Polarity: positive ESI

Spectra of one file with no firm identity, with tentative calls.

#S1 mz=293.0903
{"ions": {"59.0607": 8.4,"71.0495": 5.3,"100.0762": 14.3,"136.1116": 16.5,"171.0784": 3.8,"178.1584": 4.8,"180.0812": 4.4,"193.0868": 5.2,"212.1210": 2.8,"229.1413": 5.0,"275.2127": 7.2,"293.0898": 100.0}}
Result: Low-mass fragments fit 136.1116 C9H14N+, 100.0762 C5H10NO+, 71.0495 C4H7O+, 59.0607 C2H7N2+. Formula candidates: C10H18N2O6P+ 0.14; C15H14N2NaO3+ 0.11. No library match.

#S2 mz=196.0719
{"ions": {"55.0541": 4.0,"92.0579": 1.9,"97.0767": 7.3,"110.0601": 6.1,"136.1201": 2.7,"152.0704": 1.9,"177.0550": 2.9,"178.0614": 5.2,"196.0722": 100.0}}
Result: Ion C8H10N3O3+, likely [M+H]+ of C8H9N3O3; structure open.
Chance of each structure for C8H9N3O3 [M+H]+: Cc1c[nH]c(=O)[nH]ccc(=O)[nH]c1=O, p=42% | other, p=58%
Fragment ions: 196.0722 C8H10N3O3+ (precursor) | 178.0614 C8H8N3O2+ (H2O lost) | 110.0601 C6H8NO+ (C2H2N2O2 lost) | 97.0767 C5H9N2+ (C3HNO3 lost) | 55.0541 C4H7+ (C4H3N3O3 lost)

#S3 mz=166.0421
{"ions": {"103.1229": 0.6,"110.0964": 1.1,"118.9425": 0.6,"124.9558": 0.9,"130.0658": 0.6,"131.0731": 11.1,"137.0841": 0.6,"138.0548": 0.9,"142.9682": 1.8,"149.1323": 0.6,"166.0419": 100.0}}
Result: Best ion formula, uncertain: C9H9ClN+.
Fragment ions: 166.0419 C9H9ClN+ (precursor) | 131.0731 C9H9N+• | 130.0658 C9H8N+ (HCl lost)

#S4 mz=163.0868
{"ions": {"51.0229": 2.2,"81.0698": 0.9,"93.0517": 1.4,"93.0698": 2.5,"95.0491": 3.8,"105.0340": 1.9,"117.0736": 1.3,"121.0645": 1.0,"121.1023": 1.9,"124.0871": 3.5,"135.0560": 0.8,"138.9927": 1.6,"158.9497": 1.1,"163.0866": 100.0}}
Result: Ion C9H11N2O+, likely [M+H]+ of C9H10N2O; structure open.
Fragment ions: 163.0866 C9H11N2O+ (precursor) | 135.0560 C7H7N2O+ (C2H4 lost) | 121.0645 C8H9O+ (CH2N2 lost) | 105.0340 C7H5O+ (C2H6N2 lost) | 95.0491 C6H7O+ (C3H4N2 lost) | 93.0698 C7H9+ (C2H2N2O lost) | 81.0698 C6H9+ (C3H2N2O lost) | 51.0229 C4H3+ (C5H8N2O lost)

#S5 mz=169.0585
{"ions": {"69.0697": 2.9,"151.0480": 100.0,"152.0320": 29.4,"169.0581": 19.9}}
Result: Tentatively Glutamine, NC(=O)CCC(N)C(=O)O or a related isomer (C5H10N2O3, [M+Na]+). Likely class: Carboxylic acids and derivatives.
Chance of each structure for C5H10N2O3 [M+Na]+: Glutamine, NC(=O)CCC(N)C(=O)O, p=41% | Isoglutamine, NC(=O)C(N)CCC(=O)O, p=11% | CNC(=O)CNC(=O)CO (in silico), p=3% | other, p=45%
Fragment ions: 169.0581 C5H10N2NaO3+ (precursor) | 152.0320 C5H7NNaO3+ (NH3 lost) | 151.0480 C5H8N2NaO2+ (H2O lost)

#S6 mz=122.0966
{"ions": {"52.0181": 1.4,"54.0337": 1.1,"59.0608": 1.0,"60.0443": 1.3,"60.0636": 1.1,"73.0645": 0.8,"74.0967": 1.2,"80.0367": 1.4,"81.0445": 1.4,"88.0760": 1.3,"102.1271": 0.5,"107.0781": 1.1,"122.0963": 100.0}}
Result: Ion C8H12N+, likely [M+H]+ of C8H11N; structure open.

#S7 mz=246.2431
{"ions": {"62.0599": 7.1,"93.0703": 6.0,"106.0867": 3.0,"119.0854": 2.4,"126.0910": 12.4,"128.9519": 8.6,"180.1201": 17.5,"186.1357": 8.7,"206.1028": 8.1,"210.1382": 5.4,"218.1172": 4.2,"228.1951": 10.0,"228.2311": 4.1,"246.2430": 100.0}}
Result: Best ion formula, uncertain: C14H32NO2+.

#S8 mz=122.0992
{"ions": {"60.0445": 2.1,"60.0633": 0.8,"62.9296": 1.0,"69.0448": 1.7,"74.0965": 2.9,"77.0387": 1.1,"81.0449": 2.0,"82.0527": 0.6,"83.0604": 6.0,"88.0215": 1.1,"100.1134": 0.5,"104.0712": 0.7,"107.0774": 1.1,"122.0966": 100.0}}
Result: Losses from the precursor: CH4S to 74.0965. Low-mass fragments fit 74.0965 C4H12N+. Formula: undetermined. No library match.

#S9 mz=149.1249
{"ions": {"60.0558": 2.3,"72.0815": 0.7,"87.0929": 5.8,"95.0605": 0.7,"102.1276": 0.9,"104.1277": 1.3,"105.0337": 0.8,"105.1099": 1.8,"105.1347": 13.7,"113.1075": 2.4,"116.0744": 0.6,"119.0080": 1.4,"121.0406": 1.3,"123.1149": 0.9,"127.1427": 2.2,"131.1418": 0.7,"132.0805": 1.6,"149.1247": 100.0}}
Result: Losses from the precursor: CO2 to 105.1347. Low-mass fragments fit 102.1276 C6H16N+. Formula: undetermined. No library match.

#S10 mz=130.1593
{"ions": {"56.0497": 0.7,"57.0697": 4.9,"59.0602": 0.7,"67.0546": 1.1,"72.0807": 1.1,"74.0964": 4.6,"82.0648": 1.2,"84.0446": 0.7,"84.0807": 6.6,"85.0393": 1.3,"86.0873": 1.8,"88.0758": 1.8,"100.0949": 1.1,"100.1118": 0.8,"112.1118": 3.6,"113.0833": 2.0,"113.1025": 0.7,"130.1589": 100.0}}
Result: Ion formula C8H20N+; adduct and structure open.

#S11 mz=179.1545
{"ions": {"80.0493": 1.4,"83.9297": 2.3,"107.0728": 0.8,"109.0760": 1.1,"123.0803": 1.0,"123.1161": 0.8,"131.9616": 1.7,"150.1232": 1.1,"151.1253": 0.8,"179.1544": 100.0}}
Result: Best ion formula, uncertain: C11H19N2+.

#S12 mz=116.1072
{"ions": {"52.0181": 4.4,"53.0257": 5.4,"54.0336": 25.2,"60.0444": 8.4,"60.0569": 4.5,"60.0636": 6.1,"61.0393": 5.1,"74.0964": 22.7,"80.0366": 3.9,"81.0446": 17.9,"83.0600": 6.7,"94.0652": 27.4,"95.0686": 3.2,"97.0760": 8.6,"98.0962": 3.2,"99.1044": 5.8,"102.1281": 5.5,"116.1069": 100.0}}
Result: Ion formula C6H14NO+; adduct and structure open.

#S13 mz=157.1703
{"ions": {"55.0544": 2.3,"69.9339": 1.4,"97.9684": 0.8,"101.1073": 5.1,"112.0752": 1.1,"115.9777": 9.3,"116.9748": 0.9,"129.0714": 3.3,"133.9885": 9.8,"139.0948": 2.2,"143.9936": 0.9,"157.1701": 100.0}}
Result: Losses from the precursor: C4H8 to 101.1073. Low-mass fragments fit 101.1073 C5H13N2+, 55.0544 C4H7+. Formula: undetermined. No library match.

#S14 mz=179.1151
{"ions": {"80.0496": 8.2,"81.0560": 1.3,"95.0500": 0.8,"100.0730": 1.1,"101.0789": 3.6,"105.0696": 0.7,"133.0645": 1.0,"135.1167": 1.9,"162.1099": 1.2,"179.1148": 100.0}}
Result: Formula: undetermined. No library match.

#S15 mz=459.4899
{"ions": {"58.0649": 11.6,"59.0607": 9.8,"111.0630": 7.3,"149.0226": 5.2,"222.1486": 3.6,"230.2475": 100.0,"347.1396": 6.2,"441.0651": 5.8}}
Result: Possibly a dimer of the ion at 230.2475. Low-mass fragments fit 59.0607 C2H7N2+, 58.0649 C3H8N+. Formula: undetermined. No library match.

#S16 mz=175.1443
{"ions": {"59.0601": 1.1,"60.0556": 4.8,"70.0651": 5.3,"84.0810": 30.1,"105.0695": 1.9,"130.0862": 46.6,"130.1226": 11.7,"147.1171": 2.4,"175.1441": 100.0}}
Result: Ion C8H19N2O2+, likely [M+H]+ of C8H18N2O2; structure open. Likely class: Carboxylic acids and derivatives.
Chance of each structure for C8H18N2O2 [M+H]+: N6,N6-Dimethyllysine, CN(C)CCCCC(N)C(=O)O, p=37% | 2-amino-6-(ethylamino)hexanoic acid, CCNCCCCC(N)C(=O)O, p=5% | other, p=58%
Fragment ions: 175.1441 C8H19N2O2+ (precursor) | 130.1226 C7H16NO+ (CH3NO lost) | 130.0862 C6H12NO2+ (C2H7N lost) | 84.0810 C5H10N+ (C3H9NO2 lost) | 70.0651 C4H8N+ (C4H11NO2 lost)

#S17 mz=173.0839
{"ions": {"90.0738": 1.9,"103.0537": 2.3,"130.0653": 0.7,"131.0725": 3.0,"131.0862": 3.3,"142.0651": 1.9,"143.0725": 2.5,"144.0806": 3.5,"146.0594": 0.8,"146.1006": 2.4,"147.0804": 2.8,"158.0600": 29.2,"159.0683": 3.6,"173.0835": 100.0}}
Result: Losses from the precursor: C2H2O to 131.0725. Low-mass fragments fit 144.0806 C10H10N+, 142.0651 C10H8N+, 131.0862 C10H11+, 103.0537 C8H7+. Formula: undetermined. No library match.

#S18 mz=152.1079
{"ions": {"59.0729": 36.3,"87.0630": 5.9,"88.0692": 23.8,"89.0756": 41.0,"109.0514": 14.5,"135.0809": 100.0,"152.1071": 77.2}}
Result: Losses from the precursor: NH3 to 135.0809. Low-mass fragments fit 135.0809 C9H11O+. Formula: undetermined. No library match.

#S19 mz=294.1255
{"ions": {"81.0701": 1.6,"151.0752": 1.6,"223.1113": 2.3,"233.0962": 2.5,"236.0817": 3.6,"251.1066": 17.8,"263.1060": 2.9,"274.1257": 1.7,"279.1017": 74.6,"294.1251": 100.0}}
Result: Formula candidates: C16H21ClNO2+ 0.30. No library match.

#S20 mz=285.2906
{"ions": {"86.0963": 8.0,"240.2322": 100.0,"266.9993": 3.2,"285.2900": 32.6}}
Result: Ion C17H37N2O+, likely [M+H]+ of C17H36N2O; structure open.
Chance of each structure for C17H36N2O [M+H]+: N-[3-(Dimethylamino)propyl]dodecanamide, CCCCCCCCCCCC(=O)NCCCN(C)C, p=17% | other, p=83%
Fragment ions: 285.2900 C17H37N2O+ (precursor) | 240.2322 C15H30NO+ (C2H7N lost) | 86.0963 C5H12N+ (C12H25NO lost)

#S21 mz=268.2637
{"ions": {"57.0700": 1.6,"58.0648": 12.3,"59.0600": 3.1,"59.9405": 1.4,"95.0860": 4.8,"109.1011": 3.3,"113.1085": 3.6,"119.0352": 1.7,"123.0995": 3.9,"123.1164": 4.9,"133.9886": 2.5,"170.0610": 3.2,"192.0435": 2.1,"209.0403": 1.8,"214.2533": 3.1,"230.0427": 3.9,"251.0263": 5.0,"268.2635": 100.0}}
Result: Best ion formula, uncertain: C17H34NO+.

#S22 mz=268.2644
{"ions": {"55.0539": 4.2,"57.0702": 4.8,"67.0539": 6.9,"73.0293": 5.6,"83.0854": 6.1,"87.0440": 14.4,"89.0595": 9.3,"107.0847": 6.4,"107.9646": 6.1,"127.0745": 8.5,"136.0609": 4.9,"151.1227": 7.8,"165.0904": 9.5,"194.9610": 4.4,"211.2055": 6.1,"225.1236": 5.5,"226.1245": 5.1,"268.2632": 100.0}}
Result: Low-mass fragments fit 83.0854 C6H11+, 67.0539 C5H7+, 57.0702 C4H9+, 55.0539 C4H7+. Formula: undetermined. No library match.

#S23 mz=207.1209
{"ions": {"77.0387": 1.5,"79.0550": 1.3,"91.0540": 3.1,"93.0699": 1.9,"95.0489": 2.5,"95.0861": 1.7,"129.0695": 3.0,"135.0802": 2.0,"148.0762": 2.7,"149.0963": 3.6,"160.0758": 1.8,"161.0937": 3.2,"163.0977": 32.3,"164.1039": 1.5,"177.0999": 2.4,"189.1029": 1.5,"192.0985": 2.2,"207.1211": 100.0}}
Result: Low-mass fragments fit 163.0977 C8H11N4+, 95.0861 C7H11+, 93.0699 C7H9+, 91.0540 C7H7+. Formula: undetermined. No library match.

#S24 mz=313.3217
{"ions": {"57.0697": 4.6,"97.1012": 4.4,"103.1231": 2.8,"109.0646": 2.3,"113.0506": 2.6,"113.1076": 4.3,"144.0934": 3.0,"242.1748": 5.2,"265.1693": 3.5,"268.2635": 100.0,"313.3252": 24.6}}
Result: Ion C19H41N2O+, likely [M+H]+ of C19H40N2O; structure open.
Chance of each structure for C19H40N2O [M+H]+: N-[3-(dimethylamino)propyl]tetradecanamide, CCCCCCCCCCCCCC(=O)NCCCN(C)C, p=15% | other, p=85%
Fragment ions: 268.2635 C17H34NO+ (C2H7N lost) | 113.1076 C6H13N2+ | 97.1012 C7H13+ | 57.0697 C4H9+

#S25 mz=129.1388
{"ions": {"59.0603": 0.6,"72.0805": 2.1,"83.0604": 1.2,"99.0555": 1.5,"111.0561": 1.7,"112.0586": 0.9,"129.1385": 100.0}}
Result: Ion C7H17N2+, likely [M+H]+ of C7H16N2; structure open.
